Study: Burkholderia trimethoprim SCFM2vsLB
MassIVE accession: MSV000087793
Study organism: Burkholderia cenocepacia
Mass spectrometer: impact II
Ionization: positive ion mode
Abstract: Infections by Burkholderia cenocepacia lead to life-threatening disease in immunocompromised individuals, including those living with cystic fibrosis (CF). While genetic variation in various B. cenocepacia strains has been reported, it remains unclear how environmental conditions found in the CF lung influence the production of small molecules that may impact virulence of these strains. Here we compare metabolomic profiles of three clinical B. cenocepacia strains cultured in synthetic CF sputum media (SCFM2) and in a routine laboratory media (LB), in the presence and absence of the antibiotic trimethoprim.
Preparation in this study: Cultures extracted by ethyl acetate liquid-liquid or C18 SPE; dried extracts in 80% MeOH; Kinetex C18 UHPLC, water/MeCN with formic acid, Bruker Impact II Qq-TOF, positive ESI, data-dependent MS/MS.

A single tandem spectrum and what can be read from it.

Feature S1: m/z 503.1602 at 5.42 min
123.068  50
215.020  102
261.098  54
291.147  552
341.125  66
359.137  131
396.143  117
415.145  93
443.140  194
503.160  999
Mass differences fit C2H4O2 to 443.140. Candidate ion formulas, none certain: C25H27O11+, score 0.17.
